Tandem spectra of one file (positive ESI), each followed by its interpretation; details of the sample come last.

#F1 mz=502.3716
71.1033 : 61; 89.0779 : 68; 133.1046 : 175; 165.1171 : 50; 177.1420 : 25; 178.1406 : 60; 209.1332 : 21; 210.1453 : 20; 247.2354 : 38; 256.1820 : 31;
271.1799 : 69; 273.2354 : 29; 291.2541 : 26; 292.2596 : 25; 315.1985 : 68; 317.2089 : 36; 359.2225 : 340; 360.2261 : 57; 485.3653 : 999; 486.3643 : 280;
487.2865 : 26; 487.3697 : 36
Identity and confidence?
Best ion formula, uncertain: C27H52NO7+. This scan alone may not settle the call. (p = 0.78). Retention 2.6 min.

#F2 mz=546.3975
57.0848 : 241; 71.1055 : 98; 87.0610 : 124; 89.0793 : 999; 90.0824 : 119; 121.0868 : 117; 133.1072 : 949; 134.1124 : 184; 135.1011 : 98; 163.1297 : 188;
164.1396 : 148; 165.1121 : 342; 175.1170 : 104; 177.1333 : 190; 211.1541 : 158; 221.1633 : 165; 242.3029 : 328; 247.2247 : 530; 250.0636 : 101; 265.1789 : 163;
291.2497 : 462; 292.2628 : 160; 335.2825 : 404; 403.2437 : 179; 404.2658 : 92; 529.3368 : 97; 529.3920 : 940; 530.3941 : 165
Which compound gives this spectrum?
The ion is C29H56NO8+. This scan alone may not settle the call. Retention 2.6 min.

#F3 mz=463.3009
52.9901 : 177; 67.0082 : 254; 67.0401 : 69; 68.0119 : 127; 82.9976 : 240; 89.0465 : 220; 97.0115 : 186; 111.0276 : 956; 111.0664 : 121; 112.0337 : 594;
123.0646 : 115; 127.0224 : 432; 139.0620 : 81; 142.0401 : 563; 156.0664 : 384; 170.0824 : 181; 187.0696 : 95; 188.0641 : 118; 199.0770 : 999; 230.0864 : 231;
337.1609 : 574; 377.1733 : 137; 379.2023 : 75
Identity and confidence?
Best ion formula, uncertain: C25H44NaO6+. This scan alone may not settle the call. Retention 2.6 min.

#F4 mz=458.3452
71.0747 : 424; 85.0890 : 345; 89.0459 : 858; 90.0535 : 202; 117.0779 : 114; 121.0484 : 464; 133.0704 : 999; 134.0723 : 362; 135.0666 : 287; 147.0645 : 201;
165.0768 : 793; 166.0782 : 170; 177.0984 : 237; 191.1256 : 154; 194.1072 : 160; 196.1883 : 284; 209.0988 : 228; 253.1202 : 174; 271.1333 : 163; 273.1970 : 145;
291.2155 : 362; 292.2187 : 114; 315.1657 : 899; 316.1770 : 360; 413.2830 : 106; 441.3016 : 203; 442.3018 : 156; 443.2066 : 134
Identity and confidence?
Best ion formula, uncertain: C25H48NO6+. Another ion of the same compound would help confirm this. (p = 0.62). Retention 2.6 min.
Annotated peaks: 121.0484 = C4H9O4+; 147.0645 = C6H11O4+; 165.0768 = C6H13O5+; 191.1256 = C9H19O4+; 291.2155 = C15H31O5+ (C10H17NO lost); 316.1770 = C15H26NO6+ (C10H22 lost)

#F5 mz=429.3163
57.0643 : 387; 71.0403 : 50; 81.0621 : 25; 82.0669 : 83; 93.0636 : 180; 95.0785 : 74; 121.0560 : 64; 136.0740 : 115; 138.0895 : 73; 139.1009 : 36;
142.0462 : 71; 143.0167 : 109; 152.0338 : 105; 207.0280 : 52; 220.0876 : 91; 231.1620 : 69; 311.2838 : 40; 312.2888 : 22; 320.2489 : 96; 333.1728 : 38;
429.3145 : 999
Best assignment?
Best ion formula, uncertain: C22H46NaO6+. Another ion of the same compound would help confirm this. Retention 2.6 min.

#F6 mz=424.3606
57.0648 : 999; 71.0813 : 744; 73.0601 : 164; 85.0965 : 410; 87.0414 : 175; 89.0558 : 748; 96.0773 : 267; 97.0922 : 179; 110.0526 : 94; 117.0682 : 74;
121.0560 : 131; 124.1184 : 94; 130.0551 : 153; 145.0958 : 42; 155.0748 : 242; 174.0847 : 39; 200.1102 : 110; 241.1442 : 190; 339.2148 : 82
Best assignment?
The ion is C22H50NO6+. This scan alone may not settle the call. Much of the strong signal is not assigned to this ion. Retention 2.6 min.

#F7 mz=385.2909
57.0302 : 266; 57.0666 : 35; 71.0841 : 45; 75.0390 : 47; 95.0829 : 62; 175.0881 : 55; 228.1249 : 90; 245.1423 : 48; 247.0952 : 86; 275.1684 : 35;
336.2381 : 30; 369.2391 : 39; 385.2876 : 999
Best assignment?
Best ion formula, uncertain: C20H42NaO5+. Another ion of the same compound would help confirm this. Retention 2.7 min.

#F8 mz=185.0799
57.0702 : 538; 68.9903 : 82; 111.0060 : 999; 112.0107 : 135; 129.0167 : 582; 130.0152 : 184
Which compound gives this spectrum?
The ion is C9H13O4+. This scan alone may not settle the call. (p = 0.96). Retention 2.7 min.
Annotated peaks: 57.0702 = C4H9+ (C5H4O4 lost); 111.0060 = C5H3O3+ (C4H10O lost); 129.0167 = C5H5O4+ (C4H8 lost)

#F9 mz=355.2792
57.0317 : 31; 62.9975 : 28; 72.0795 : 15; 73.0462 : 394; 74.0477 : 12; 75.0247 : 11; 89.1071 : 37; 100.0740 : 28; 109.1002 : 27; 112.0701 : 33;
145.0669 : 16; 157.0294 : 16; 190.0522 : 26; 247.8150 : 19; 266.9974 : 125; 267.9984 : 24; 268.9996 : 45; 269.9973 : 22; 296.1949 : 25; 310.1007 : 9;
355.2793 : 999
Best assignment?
Likely siloxane background ion. (p = 0.95). Retention 2.7 min.

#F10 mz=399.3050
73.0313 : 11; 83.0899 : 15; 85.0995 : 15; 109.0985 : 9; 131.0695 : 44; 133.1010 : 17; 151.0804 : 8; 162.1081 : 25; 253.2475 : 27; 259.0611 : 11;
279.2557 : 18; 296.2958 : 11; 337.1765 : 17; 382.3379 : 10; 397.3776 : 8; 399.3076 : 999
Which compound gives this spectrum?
Mass differences fit C6H10O4 to 253.2475. Fragments with one fitting formula: 133.1010 C10H13+, 85.0995 C6H13+. No formula scored well. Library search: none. Retention 2.7 min.

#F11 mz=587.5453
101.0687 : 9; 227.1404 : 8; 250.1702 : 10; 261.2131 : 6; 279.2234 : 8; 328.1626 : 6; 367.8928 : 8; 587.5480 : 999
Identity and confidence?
The ion is C36H72N2NaO2+. Another ion of the same compound would help confirm this. Retention 2.8 min.

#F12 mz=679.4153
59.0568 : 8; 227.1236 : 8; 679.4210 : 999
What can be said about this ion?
Tentatively CC(C)(C)c1cc(CCC(=O)OCC(CO)(CO)COC(=O)CCc2cc(C(C)(C)C)c(O)c(C(C)(C)C)c2)cc(C(C)(C)C)c1O (C39H60O8, [M+Na]+). Another ion of the same compound would help confirm this. (p = 0.68). Retention 2.8 min.
Annotated peaks: 227.1236 = C10H20NaO4+; 679.4210 = C39H60NaO8+ precursor

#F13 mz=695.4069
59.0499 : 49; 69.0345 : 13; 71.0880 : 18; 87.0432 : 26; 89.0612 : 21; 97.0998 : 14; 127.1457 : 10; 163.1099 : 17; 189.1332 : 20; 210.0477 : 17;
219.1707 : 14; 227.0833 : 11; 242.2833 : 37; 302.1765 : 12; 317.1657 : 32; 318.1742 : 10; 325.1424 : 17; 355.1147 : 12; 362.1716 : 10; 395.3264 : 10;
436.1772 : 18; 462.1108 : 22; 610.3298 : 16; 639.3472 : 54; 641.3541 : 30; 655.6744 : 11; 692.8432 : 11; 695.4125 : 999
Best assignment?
Mass differences fit C4H8 to 639.3472. Fragments with one fitting formula: 97.0998 C7H13+, 87.0432 C4H7O2+, 69.0345 C4H5O+, 59.0499 C3H7O+. No formula scored well. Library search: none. Retention 2.8 min.

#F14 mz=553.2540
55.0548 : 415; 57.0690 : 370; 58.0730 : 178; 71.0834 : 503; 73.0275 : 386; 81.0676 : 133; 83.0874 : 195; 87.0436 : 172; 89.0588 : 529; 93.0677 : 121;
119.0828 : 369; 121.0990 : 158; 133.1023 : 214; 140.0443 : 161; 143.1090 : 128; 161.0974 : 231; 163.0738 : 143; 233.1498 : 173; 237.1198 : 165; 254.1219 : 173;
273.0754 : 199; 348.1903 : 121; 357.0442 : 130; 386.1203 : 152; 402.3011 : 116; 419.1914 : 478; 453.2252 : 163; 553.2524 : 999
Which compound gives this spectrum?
Fragments with one fitting formula: 89.0588 C4H9O2+, 87.0436 C4H7O2+, 73.0275 C3H5O2+, 57.0690 C4H9+, 55.0548 C4H7+. Often a marker: 89.0588 (polyethylene glycol unit); isomers are possible. No formula scored well. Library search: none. Retention 2.8 min.

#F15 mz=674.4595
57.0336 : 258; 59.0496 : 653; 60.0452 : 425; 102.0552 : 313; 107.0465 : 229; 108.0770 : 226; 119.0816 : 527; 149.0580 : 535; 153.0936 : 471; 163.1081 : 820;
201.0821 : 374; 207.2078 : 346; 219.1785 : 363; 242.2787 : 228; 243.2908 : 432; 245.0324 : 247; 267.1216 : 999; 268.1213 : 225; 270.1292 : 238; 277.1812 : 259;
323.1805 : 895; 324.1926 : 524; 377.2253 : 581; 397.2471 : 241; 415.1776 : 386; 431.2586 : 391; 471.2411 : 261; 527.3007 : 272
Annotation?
The ion is C39H64NO8+. This scan alone may not settle the call. Retention 2.8 min.

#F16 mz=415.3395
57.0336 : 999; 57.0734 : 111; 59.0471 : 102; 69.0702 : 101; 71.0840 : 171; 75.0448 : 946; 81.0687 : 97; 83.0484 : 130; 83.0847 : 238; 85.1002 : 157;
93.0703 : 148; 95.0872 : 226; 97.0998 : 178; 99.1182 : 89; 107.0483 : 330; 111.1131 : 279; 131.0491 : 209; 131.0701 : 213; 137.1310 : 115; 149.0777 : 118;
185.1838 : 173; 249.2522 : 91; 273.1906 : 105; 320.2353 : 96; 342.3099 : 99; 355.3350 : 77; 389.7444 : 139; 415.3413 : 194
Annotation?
C24H47O5+; most likely C24H46O5 as [M+H]+. No structure assigned. This scan alone may not settle the call. (p = 0.91). Retention 2.9 min.
Annotated peaks: 57.0336 = C3H5O+; 69.0702 = C5H9+; 71.0840 = C5H11+; 75.0448 = C3H7O2+; 81.0687 = C6H9+; 83.0484 = C5H7O+; 83.0847 = C6H11+; 85.1002 = C6H13+; 93.0703 = C7H9+; 97.0998 = C7H13+; 107.0483 = C7H7O+; 131.0491 = C9H7O+; 131.0701 = C6H11O3+; 137.1310 = C10H17+; 415.3413 = C24H47O5+ precursor

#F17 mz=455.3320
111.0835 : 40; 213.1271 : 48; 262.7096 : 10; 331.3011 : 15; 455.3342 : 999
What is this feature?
Best ion formula, uncertain: C24H48NaO6+. This scan alone may not settle the call. Retention 2.9 min.

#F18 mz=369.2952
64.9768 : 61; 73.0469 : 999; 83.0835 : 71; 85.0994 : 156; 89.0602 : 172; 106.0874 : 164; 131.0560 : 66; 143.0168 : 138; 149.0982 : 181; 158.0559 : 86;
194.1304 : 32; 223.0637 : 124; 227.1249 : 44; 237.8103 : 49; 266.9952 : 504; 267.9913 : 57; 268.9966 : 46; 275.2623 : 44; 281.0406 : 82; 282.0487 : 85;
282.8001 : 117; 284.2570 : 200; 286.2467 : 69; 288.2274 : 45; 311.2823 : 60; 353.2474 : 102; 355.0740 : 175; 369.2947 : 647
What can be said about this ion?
Likely siloxane background ion. This scan alone may not settle the call. (p = 0.93). Retention 2.9 min.

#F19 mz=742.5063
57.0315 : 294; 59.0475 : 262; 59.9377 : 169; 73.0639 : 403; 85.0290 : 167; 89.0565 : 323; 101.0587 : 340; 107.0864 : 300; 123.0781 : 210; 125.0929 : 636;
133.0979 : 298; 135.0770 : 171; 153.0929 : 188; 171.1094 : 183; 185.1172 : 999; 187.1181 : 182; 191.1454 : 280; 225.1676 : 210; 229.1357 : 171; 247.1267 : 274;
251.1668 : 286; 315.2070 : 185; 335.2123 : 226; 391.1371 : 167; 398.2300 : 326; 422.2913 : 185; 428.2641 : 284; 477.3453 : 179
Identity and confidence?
Best ion formula, uncertain: C40H72NO11+. (p = 0.69). Retention 2.9 min.
Annotated peaks: 59.0475 = C3H7O+; 73.0639 = C4H9O+; 85.0290 = C4H5O2+; 101.0587 = C5H9O2+; 107.0864 = C8H11+; 185.1172 = C10H17O3+; 315.2070 = C24H27+; 391.1371 = C20H23O8+; 398.2300 = C24H32NO4+; 422.2913 = C24H40NO5+; 428.2641 = C22H38NO7+

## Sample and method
Sample origin: Antarctic bacteria
Acquired on: Agilent QTOF
Treatment: sodium nitroprusside (SNP)
Study: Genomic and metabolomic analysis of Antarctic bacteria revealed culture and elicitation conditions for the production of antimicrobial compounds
